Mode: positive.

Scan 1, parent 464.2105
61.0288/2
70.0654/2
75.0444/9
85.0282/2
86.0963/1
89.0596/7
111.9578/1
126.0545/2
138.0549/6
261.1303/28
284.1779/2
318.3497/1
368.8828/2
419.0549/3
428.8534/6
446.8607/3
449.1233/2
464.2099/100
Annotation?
Neutral losses: C8H13NO5 to 261.1303. Low-mass fragments fit 138.0549 C7H8NO2+, 89.0596 C4H9O2+, 85.0282 C4H5O2+, 75.0444 C3H7O2+, 70.0654 C4H8N+, 61.0288 C2H5O2+. Eluted at 1.0 min.

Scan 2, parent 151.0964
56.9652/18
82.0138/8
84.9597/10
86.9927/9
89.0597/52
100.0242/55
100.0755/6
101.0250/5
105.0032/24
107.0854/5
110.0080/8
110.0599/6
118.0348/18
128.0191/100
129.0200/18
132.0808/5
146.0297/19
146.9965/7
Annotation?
Ion formula C6H15O4+; adduct and structure open. Much of the strong signal is not assigned to this ion. Eluted at 1.0 min.

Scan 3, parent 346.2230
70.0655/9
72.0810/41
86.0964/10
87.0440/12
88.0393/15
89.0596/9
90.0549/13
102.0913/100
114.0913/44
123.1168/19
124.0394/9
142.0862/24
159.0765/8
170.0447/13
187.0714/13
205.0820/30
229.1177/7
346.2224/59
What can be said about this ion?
Ion C17H32NO6+, likely [M+H]+ of C17H31NO6; structure open. A better scan would help confirm this. Eluted at 1.1 min.
Structure candidates for C17H31NO6 [M+H]+, most likely first: CC1(C)CC(OC(=O)CCC(=O)OCCO)CC(C)(C)N1CCO (in silico) (0.11); CC1(C)CC(OCCOC(=O)CCC(=O)O)CC(C)(C)N1CCO (in silico) (0.04); none of these (0.85)
Peak formulas, by exact mass: 70.0655 C4H8N+; 72.0810 C4H10N+; 86.0964 C5H12N+; 87.0440 C4H7O2+; 88.0393 C3H6NO2+; 89.0596 C4H9O2+; 90.0549 C3H8NO2+; 102.0913 C5H12NO+; 114.0913 C6H12NO+; 123.1168 C9H15+; 124.0394 C6H6NO2+; 142.0862 C7H12NO2+; 170.0447 C7H8NO4+; 346.2224 precursor

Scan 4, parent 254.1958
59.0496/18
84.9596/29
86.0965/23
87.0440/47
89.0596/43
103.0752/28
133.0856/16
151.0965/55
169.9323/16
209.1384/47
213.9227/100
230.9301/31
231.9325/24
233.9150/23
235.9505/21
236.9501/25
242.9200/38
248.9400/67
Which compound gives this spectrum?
Best ion formula, uncertain: C11H28NO5+. Much of the strong signal is not assigned to this ion. Eluted at 1.1 min.

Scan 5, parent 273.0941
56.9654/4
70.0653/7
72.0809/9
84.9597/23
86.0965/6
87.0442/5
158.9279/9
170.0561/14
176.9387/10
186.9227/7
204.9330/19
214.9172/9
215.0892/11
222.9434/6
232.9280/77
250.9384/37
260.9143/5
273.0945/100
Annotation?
Reads as inorganic or metal-containing ion. Eluted at 1.1 min.

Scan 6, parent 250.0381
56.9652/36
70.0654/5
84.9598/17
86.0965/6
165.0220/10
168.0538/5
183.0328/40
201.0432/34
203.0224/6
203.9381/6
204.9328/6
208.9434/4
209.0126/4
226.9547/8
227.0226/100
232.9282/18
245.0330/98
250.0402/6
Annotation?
Reads as metal adduct ion. Eluted at 1.2 min.

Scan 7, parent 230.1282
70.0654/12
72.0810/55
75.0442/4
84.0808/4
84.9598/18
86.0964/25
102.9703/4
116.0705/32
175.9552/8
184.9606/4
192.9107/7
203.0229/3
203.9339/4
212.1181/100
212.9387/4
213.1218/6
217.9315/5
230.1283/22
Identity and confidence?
Ion C13H16N3O+, likely [M+H]+ of C13H15N3O; structure open. A better scan would help confirm this. Eluted at 1.3 min.
Structure candidates for C13H15N3O [M+H]+, most likely first: N-[2-(1H-imidazol-5-yl)ethyl]-2-phenylacetamide, O=C(Cc1ccccc1)NCCc1cnc[nH]1 (0.25); none of these (0.75)
Peak formulas, by exact mass: 70.0654 C4H8N+; 72.0810 C4H10N+; 86.0964 C5H12N+; 212.1181 C13H14N3+; 230.1283 precursor

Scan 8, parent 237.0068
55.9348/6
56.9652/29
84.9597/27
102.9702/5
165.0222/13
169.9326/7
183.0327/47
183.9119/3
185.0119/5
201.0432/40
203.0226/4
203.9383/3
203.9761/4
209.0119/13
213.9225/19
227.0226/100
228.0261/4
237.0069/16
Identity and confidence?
Reads as calcium adduct ion (CaC9H9O5+). Eluted at 1.4 min.

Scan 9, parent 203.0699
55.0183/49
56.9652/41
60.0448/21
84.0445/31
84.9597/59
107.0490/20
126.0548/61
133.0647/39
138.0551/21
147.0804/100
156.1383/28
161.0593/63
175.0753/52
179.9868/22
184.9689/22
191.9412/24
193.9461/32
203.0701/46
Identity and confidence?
Neutral losses: CO to 175.0753, C2H2O to 161.0593. Low-mass fragments fit 126.0548 C6H8NO2+, 84.0445 C4H6NO+, 60.0448 C2H6NO+, 55.0183 C3H3O+. Eluted at 1.4 min.

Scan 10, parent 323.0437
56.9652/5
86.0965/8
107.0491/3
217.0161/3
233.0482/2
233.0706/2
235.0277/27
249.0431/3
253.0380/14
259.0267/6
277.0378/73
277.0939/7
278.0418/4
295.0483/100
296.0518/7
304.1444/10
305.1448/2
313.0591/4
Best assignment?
Neutral losses: CO to 295.0483, CH2O2 to 277.0378. Low-mass fragments fit 86.0965 C5H12N+. Candidate ion formulas, none certain: C12H11N4O5S+ (score 0.42, explains 65%); C14H12ClN2O5+ (score 0.08, explains 70%). Eluted at 1.7 min.

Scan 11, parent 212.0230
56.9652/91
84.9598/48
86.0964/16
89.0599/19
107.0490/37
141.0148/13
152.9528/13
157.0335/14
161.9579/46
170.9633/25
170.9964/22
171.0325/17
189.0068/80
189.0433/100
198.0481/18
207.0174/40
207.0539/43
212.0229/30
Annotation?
Low-mass fragments fit 107.0490 C7H7O+, 89.0599 C4H9O2+. Eluted at 1.8 min.

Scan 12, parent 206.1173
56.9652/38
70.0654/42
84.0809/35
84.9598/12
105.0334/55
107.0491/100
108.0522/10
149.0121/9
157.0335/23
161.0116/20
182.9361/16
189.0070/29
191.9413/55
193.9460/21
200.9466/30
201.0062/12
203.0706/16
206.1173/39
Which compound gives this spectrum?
Ion C12H16NO2+, likely [M+H]+ of C12H15NO2; structure open. Eluted at 1.8 min.

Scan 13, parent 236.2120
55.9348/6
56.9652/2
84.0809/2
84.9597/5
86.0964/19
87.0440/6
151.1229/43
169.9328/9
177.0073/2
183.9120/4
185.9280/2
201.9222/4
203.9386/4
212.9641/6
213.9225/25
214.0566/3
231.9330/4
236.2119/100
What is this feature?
Ion formula C14H26N3+; adduct and structure open. A better scan would help confirm this. Eluted at 1.8 min.
Peak formulas, by exact mass: 84.0809 C5H10N+; 86.0964 C5H12N+; 151.1229 C9H15N2+; 236.2119 precursor

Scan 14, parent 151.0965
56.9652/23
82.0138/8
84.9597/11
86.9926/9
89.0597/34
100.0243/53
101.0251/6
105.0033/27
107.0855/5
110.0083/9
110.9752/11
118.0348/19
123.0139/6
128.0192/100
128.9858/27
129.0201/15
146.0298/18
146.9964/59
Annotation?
Ion C6H15O4+, likely [M+H]+ of C6H14O4; structure open. Much of the strong signal is not assigned to this ion. Eluted at 1.8 min.

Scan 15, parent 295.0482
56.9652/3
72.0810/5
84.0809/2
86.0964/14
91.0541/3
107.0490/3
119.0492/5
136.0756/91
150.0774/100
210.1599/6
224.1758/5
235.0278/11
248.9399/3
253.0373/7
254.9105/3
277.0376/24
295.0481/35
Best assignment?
Neutral losses: H2O to 277.0376, C2H4O2 to 235.0278. Low-mass fragments fit 136.0756 C8H10NO+, 86.0964 C5H12N+. Eluted at 1.8 min.

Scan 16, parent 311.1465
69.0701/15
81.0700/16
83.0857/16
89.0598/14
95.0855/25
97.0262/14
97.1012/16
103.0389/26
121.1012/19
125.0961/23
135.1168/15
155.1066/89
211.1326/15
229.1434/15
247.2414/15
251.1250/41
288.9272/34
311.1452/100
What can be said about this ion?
Best ion formula, uncertain: C14H24NaO6+. This spectrum alone may not be enough to confirm it. Eluted at 1.8 min.
Peak formulas, by exact mass: 69.0701 C5H9+; 81.0700 C6H9+; 83.0857 C6H11+; 89.0598 C4H9O2+; 95.0855 C7H11+; 97.0262 C3H6NaO2+; 97.1012 C7H13+; 103.0389 C4H7O3+; 125.0961 C8H13O+; 135.1168 C10H15+; 155.1066 C9H15O2+; 211.1326 C12H19O3+; 229.1434 C12H21O4+; 251.1250 C12H20NaO4+; 311.1452 precursor

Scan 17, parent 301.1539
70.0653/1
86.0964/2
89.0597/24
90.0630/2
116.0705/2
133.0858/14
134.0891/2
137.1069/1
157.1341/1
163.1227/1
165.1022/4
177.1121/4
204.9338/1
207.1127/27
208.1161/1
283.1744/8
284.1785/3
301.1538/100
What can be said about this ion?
Best ion formula, uncertain: C17H21N2O3+. This ion alone may not settle the call. Eluted at 1.9 min.
Peak formulas, by exact mass: 86.0964 C5H12N+; 116.0705 C5H10NO2+; 137.1069 C8H13N2+; 163.1227 C10H15N2+; 165.1022 C9H13N2O+; 207.1127 C11H15N2O2+; 301.1538 precursor

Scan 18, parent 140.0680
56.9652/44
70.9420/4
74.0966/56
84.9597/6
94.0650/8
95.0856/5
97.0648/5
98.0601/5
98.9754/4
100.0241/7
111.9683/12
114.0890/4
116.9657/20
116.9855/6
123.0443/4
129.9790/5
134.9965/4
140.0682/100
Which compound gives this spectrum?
Ion formula C5H11NNaO2+; adduct and structure open. This ion alone may not settle the call. Much of the strong signal is not assigned to this ion. Eluted at 1.9 min.

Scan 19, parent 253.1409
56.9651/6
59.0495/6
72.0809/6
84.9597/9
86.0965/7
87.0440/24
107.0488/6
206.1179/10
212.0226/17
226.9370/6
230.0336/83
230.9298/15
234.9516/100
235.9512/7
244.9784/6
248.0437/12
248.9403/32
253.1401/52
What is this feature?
Best ion formula, uncertain: C12H22NaO4+. This spectrum alone may not be enough to confirm it. Much of the strong signal is not assigned to this ion. Eluted at 1.9 min.

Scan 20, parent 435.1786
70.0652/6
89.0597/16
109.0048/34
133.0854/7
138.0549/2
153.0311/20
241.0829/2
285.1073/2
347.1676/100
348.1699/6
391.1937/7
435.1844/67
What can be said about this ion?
Low-mass fragments fit 89.0597 C4H9O2+, 70.0652 C4H8N+. Eluted at 1.9 min.

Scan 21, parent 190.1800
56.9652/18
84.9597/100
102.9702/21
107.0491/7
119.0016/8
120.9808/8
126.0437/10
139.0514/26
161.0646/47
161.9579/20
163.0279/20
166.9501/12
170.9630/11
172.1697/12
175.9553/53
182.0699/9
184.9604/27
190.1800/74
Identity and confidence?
Ion C10H24NO2+, likely [M+NH4]+ of C10H20O2; structure open. Much of the strong signal is not assigned to this ion. Eluted at 1.9 min.

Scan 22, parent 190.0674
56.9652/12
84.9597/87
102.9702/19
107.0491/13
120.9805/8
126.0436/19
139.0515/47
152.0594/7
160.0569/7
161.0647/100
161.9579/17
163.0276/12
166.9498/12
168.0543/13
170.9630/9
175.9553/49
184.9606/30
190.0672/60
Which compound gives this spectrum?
Not annotated. Eluted at 1.9 min.

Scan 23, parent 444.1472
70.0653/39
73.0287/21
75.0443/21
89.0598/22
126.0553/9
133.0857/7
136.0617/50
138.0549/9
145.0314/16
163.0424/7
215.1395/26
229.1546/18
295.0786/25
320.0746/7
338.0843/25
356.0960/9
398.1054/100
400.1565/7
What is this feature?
Neutral losses: C2H6O to 398.1054. Low-mass fragments fit 138.0549 C7H8NO2+, 136.0617 C5H6N5+, 126.0553 C6H8NO2+, 89.0598 C4H9O2+, 75.0443 C3H7O2+, 73.0287 C3H5O2+, 70.0653 C4H8N+. Eluted at 1.9 min.

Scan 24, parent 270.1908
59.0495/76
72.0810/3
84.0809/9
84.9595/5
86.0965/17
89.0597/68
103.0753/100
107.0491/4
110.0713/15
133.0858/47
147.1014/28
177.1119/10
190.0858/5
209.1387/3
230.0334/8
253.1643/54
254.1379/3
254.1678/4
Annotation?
[M+NH4]+ of C11H24O6, probably 2,5,8,11,14-Pentaoxahexadecan-16-ol, COCCOCCOCCOCCOCCO. Likely class: Organooxygen compounds. Eluted at 1.9 min.
Structure candidates for C11H24O6 [M+NH4]+, most likely first: 2,5,8,11,14-Pentaoxahexadecan-16-ol, COCCOCCOCCOCCOCCO (0.90); none of these (0.10)
Peak formulas, by exact mass: 59.0495 C3H7O+; 89.0597 C4H9O2+; 103.0753 C5H11O2+ (*CCOCCOC); 107.0491 C7H7O+; 147.1014 C7H15O3+ (*CCOCCOCCOC); 177.1119 C8H17O4+; 253.1643 C11H25O6+

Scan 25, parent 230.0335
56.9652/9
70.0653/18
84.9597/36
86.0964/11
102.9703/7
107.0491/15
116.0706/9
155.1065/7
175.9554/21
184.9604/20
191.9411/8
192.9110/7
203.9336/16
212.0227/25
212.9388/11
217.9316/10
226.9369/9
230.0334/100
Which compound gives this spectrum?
Neutral losses: H2O to 212.0227. Low-mass fragments fit 70.0653 C4H8N+. Eluted at 2.0 min.

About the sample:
Sample origin: Homo sapiens
Acquired on: Q Exactive
Study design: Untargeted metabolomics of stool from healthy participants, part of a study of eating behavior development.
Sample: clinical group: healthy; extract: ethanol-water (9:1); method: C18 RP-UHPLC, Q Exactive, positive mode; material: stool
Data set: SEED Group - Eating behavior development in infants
